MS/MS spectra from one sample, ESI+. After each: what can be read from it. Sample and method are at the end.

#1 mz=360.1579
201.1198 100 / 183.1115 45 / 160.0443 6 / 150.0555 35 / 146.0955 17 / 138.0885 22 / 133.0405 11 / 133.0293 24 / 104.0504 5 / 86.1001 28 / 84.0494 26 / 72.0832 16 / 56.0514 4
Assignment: Ion formula probably C15H26N3O5S+. Estimated probability 0.64. It comes off at 11.6 min.
Fragment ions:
  150.0555 C8H8NO2+
  146.0955 C10H12N+
  138.0885 C3H12N3O3+
  133.0405 C7H5N2O+
  133.0293 C8H5O2+
  104.0504 C7H6N+

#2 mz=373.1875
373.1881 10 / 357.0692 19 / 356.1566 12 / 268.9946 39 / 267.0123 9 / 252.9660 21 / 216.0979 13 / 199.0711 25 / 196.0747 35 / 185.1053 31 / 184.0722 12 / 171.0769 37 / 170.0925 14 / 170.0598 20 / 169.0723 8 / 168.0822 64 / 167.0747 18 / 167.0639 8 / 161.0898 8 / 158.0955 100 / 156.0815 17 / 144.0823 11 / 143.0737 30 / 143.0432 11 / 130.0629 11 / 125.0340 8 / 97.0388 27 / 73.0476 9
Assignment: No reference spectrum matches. No confident formula. By mass alone: 156.0815 C11H10N+. It comes off at 11.6 min.

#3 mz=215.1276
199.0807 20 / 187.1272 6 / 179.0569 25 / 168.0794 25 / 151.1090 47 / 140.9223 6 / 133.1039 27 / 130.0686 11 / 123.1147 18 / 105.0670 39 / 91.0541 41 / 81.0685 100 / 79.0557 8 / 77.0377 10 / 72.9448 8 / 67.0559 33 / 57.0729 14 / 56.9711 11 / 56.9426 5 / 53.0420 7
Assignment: Likely formula C11H18O4 ([M+H]+, ion C11H19O4+). It comes off at 11.6 min.

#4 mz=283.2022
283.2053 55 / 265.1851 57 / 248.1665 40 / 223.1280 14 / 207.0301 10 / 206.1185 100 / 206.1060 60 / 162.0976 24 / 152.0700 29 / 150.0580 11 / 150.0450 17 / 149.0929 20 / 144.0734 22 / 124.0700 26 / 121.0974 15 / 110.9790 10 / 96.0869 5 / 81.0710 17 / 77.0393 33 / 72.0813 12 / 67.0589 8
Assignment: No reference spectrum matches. No confident formula. Mass differences fit H2O + NH3 to 248.1665. By mass alone: 81.0710 C6H9+, 77.0393 C6H5+, 72.0813 C4H10N+. It comes off at 11.6 min.

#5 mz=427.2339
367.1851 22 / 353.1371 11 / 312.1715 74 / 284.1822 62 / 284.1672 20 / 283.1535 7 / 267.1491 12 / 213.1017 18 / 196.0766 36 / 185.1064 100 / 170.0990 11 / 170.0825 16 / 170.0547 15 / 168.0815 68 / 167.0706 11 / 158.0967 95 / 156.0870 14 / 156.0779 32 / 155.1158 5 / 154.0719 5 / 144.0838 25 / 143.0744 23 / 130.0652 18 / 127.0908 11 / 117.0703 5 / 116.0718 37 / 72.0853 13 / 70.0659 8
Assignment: Ion formula probably C23H31N4O4+. Estimated probability 0.51. It comes off at 11.6 min.
Fragment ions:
  353.1371 C19H19N3O4+•
  312.1715 C18H22N3O2+
  267.1491 C17H19N2O+
  213.1017 C13H13N2O+
  196.0766 C13H10NO+
  185.1064 C12H13N2+
  170.0825 C8H12NO3+
  168.0815 C12H10N+
  167.0706 C9H11O3+
  158.0967 C11H12N+
  156.0779 C6H10N3O2+
  130.0652 C9H8N+
  117.0703 C9H9+
  116.0718 C5H10NO2+
  70.0659 C4H8N+

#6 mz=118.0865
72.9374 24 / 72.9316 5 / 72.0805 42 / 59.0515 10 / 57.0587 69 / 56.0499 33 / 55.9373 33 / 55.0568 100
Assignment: Composition C5H12NO2+; not identified further. Some main peaks are unassigned, so the spectrum may be mixed. It comes off at 11.7 min.

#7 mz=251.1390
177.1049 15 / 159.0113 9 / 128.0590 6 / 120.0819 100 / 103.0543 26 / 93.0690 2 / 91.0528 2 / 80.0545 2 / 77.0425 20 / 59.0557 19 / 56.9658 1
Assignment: Likely formula C13H18N2O3 ([M+H]+, ion C13H19N2O3+). Estimated probability 0.87. It comes off at 11.7 min.
Fragment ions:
  120.0819 C8H10N+
  103.0543 C8H7+
Chance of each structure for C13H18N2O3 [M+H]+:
  COC(=O)C(Cc1ccccc1)NC(=O)C(C)N (0.14)
  COC(=O)C(C)NC(=O)C(N)Cc1ccccc1 (0.05)
  none of these (0.81)

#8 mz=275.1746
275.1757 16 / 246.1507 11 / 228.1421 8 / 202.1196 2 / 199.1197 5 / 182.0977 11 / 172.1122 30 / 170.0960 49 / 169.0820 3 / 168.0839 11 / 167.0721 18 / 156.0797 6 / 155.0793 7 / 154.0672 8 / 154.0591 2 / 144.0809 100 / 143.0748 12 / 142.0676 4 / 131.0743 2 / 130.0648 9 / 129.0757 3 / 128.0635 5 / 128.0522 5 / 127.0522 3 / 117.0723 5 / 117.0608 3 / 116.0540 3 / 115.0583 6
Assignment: Likely formula C16H22N2O2 ([M+H]+, ion C16H23N2O2+). Estimated probability 0.71. It comes off at 11.7 min.
Fragment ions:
  275.1757 precursor
  246.1507 C15H20NO2+
  182.0977 C13H12N+
  172.1122 C12H14N+
  170.0960 C12H12N+
  144.0809 C10H10N+
  130.0648 C9H8N+

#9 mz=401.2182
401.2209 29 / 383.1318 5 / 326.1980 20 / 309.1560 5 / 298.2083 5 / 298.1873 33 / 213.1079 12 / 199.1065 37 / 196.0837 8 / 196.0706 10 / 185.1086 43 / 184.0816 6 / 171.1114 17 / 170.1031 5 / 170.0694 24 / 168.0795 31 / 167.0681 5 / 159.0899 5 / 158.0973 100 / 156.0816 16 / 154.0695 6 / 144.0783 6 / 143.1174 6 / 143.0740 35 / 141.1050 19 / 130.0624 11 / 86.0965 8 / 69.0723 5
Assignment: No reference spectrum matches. No confident formula. By mass alone: 158.0973 C11H12N+, 156.0816 C11H10N+, 86.0965 C5H12N+. It comes off at 11.7 min.

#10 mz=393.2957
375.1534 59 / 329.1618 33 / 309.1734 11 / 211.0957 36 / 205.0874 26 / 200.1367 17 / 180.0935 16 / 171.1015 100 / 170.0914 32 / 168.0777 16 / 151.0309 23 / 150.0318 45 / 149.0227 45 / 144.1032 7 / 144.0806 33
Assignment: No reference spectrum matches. No confident formula. By mass alone: 144.1032 C7H14NO2+, 144.0806 C10H10N+. It comes off at 11.7 min.

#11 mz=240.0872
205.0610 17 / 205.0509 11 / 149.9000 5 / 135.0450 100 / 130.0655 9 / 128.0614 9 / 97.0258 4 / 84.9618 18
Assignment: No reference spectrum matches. Ranked ion formulas (unconfirmed): C11H14NO5+ (score 0.66, explains 61%). If right, neutral C11H13NO5, [M+H]+. Under C11H14NO5+: fragments: 205.0509 C11H9O4+, 135.0450 C8H7O2+, 130.0655 C9H8N+. Mass differences fit H2O + NH3 to 205.0509. It comes off at 11.7 min.

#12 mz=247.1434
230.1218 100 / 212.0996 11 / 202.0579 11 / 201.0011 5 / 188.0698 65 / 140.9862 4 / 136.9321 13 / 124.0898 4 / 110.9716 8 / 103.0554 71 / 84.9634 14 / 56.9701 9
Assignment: Ion formula probably C14H19N2O2+. Some main peaks are unassigned, so the spectrum may be mixed. It comes off at 11.8 min.

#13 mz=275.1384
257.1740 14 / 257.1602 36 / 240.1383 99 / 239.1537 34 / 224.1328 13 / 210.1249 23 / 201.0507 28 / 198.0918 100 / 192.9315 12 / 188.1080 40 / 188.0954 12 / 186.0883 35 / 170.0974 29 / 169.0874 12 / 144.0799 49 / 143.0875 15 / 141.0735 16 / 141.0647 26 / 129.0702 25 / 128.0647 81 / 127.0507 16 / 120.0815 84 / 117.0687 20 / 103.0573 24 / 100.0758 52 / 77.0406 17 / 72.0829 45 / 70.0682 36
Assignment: Likely formula C15H18N2O3 ([M+H]+, ion C15H19N2O3+). It comes off at 11.8 min.

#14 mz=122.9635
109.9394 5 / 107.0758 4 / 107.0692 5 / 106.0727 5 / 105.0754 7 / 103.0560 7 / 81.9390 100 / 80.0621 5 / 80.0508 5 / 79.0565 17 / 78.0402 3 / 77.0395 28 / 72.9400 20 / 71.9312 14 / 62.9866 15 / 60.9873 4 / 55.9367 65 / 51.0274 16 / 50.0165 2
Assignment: Likely inorganic or metal-containing ion. Estimated probability 0.80. It comes off at 11.8 min.

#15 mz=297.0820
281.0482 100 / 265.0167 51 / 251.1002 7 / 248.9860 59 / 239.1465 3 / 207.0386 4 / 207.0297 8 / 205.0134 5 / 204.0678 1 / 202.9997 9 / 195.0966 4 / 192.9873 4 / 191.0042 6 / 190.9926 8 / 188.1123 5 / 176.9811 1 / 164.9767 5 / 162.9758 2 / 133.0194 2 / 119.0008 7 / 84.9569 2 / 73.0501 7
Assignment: Likely siloxane background ion. Estimated probability 0.95. It comes off at 11.8 min.

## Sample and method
Source given for the study: vinegar
Acquired on: Agilent 5977B,  TripleTOF5600
Material: commercial vinegar
Study: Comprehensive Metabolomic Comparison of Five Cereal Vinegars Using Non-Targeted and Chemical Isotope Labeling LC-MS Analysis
